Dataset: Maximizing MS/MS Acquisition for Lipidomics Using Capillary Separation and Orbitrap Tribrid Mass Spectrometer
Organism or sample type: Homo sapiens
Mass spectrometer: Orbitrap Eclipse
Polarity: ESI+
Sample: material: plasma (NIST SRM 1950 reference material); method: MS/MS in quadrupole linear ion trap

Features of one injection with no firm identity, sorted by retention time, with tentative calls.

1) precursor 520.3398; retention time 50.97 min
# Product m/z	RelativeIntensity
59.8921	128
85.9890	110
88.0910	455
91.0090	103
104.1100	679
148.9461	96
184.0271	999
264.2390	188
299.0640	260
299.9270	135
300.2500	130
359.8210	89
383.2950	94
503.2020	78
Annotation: Tentative composition C26H51NO7P+. Some main peaks are unassigned, so the spectrum may be mixed.

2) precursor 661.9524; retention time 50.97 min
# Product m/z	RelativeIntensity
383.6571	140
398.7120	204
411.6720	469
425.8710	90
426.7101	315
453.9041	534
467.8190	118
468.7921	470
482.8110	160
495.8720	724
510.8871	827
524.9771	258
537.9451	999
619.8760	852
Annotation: Likely inorganic or metal-containing ion. Confidence 0.65.

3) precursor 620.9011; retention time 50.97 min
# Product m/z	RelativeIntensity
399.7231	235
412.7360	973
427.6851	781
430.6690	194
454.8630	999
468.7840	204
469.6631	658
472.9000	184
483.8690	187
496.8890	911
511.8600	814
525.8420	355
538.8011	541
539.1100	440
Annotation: Likely inorganic or metal-containing ion. Confidence 0.65.

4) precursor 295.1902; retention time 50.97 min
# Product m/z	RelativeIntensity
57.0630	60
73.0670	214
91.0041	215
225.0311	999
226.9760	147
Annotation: Tentative composition C17H27O4+. This ion alone may not settle the call. Some main peaks are unassigned, so the spectrum may be mixed.

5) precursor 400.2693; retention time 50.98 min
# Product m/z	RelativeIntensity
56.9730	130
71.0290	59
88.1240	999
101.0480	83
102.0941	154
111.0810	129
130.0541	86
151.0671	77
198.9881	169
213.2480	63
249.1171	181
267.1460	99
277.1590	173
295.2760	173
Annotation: Tentative composition C21H38NO6+. Some main peaks are unassigned, so the spectrum may be mixed.

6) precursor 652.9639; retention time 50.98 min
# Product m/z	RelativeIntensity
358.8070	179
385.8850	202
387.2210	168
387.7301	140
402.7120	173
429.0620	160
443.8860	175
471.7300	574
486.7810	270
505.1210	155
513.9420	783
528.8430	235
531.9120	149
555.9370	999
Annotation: Likely inorganic or metal-containing ion. Confidence 0.65.

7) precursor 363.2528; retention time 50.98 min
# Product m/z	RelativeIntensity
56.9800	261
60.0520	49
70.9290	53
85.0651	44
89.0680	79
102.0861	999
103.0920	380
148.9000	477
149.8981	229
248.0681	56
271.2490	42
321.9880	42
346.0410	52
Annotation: Tentative composition C22H35O4+. Some main peaks are unassigned, so the spectrum may be mixed.

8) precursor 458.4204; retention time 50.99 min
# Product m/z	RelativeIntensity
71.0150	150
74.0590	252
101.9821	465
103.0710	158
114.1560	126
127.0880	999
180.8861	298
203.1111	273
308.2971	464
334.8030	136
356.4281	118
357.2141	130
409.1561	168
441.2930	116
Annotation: Tentative composition C27H56NO4+. Some main peaks are unassigned, so the spectrum may be mixed.
